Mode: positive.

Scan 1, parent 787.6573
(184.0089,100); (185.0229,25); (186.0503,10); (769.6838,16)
Ion formula probably C45H90N2O6P+. The selected precursor is its M+2 isotope peak. RT 1322 s.

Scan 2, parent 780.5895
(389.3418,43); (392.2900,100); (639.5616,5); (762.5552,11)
Ion formula probably C45H83NO7P+. RT 1363 s.

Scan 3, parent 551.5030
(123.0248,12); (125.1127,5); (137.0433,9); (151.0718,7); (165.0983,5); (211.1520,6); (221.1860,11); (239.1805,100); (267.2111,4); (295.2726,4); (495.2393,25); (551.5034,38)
Ion formula C35H67O4+; adduct and structure open. Class: Glycerolipids. A better scan would help confirm this. RT 1390 s.
Peak assignments: 551.5034 = C35H67O4+ precursor; 267.2111 = C20H27+; 239.1805 = C18H23+

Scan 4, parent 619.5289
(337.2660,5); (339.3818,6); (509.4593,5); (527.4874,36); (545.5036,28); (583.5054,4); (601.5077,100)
Ion formula probably C39H71O5+. A better scan would help confirm this. Much of the strong signal is not assigned to this ion. RT 1349 s.

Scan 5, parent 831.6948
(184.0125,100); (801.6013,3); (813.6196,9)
Ion formula probably C47H96N2O7P+. A better scan would help confirm this. RT 1355 s.

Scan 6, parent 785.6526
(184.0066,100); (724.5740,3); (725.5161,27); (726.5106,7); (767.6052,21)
Probably SM 40:2;O2, C45H89N2O6P, as [M+H]+. A better scan would help confirm this. RT 1360 s.

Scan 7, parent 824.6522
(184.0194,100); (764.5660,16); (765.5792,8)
Ion formula probably C48H91NO7P+. A better scan would help confirm this. Much of the strong signal is not assigned to this ion. RT 1379 s.

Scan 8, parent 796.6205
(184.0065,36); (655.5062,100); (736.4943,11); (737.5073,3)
C46H87NO7P+; most likely C46H88NO8P as [M+H-H2O]+. No structure assigned. Class: Glycerophospholipids. RT 1323 s.
Peak assignments: 655.5062 = C38H72O6P+

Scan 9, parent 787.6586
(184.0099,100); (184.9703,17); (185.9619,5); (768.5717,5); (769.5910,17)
Ion formula probably C45H90N2O6P+. The selected precursor is its M+2 isotope peak. RT 1347 s.

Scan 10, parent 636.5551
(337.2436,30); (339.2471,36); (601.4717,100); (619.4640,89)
Ion formula probably C39H74NO5+. A better scan would help confirm this. Much of the strong signal is not assigned to this ion. RT 1345 s.

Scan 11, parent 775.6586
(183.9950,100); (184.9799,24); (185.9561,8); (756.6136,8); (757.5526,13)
Ion formula probably C44H90N2O6P+. The selected precursor is its M+2 isotope peak. RT 1364 s.

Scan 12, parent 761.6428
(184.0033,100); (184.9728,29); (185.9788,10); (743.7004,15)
Ion formula probably C43H88N2O6P+. The selected precursor is its M+2 isotope peak. RT 1335 s.

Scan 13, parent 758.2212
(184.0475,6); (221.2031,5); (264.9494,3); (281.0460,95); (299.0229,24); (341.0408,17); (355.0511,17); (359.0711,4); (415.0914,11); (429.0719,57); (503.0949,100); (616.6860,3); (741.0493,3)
Reads as siloxane background ion. A better scan would help confirm this. RT 1366 s.

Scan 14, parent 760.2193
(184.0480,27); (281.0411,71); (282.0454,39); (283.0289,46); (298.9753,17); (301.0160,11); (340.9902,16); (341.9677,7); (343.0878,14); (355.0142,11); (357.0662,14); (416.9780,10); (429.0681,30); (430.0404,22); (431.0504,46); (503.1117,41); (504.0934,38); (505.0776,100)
Reads as siloxane background ion. A better scan would help confirm this. RT 1359 s.

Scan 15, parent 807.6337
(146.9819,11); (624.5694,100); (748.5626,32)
A weak lead: SM 40:2;O2, C45H89N2O6P, [M+Na]+. RT 1343 s.
Peak assignments: 748.5626 = C42H80NNaO6P+ loss of C3H9N; 624.5694 = C40H75NNaO2+; 146.9819 = C2H5NaO4P+

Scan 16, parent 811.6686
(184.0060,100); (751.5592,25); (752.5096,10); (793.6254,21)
Ion formula probably C47H92N2O6P+. A better scan would help confirm this. RT 1353 s.

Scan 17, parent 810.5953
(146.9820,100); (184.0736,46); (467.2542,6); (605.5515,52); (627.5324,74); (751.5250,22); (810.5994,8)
Ion formula probably C44H86NNaO8P+. A better scan would help confirm this. RT 1325 s.
Peak assignments: 810.5994 = C44H86NNaO8P+ precursor; 751.5250 = C41H77NaO8P+ loss of C3H9N; 627.5324 = C39H72NaO4+; 605.5515 = C39H73O4+; 467.2542 = C23H41NaO6P+; 146.9820 = C2H5NaO4P+

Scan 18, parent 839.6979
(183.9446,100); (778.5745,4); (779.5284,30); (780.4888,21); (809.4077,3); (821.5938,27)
Ion formula probably C49H96N2O6P+. A better scan would help confirm this. Much of the strong signal is not assigned to this ion. RT 1404 s.

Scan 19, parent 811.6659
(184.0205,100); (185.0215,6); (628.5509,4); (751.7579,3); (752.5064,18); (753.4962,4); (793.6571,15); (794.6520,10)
Ion formula probably C47H92N2O6P+. A better scan would help confirm this. Much of the strong signal is not assigned to this ion. RT 1331 s.

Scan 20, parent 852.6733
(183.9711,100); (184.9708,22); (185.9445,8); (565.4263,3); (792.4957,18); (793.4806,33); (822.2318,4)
Ion formula probably C50H93NO7P+. The selected precursor is its M+2 isotope peak. RT 1381 s.

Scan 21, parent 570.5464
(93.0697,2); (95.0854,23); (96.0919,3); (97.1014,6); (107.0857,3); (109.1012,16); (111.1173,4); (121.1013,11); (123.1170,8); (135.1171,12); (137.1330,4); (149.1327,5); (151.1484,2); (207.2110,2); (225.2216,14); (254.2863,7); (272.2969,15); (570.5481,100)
Ion formula probably C35H72NO4+. A better scan would help confirm this. RT 1360 s.
Peak assignments: 570.5481 = C35H72NO4+ precursor; 225.2216 = C15H29O+; 207.2110 = C15H27+; 151.1484 = C11H19+; 149.1327 = C11H17+; 137.1330 = C10H17+; 135.1171 = C10H15+; 123.1170 = C9H15+; 121.1013 = C9H13+; 111.1173 = C8H15+; 109.1012 = C8H13+; 107.0857 = C8H11+; 97.1014 = C7H13+; 95.0854 = C7H11+; 93.0697 = C7H9+

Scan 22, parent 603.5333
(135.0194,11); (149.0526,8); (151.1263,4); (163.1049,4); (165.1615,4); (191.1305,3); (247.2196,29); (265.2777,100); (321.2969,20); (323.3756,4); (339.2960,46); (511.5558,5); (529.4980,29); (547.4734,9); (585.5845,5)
Ion formula C39H71O4+; adduct and structure open. A better scan would help confirm this. Much of the strong signal is not assigned to this ion. RT 1401 s.

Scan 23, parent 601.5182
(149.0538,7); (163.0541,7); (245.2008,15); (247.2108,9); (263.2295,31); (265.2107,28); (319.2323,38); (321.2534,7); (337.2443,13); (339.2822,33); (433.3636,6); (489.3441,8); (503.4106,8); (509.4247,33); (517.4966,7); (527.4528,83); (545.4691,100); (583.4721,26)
Ion formula probably C39H69O4+. Much of the strong signal is not assigned to this ion. RT 1348 s.

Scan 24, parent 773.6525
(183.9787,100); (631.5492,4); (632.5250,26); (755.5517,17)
Ion formula probably C44H90N2O6P+. A better scan would help confirm this. RT 1349 s.

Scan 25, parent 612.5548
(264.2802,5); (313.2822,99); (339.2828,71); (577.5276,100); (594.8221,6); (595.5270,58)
Ion formula probably C37H74NO5+. Much of the strong signal is not assigned to this ion. RT 1400 s.

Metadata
Organism or sample type: Homo sapiens
Mass spectrometer: LTQ Velos ETD
Run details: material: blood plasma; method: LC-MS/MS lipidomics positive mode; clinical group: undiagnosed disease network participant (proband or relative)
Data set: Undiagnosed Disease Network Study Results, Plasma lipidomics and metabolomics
Tags: metabolomics, lipidomics, rare disease, undiagnosed diseases, plasma
MassIVE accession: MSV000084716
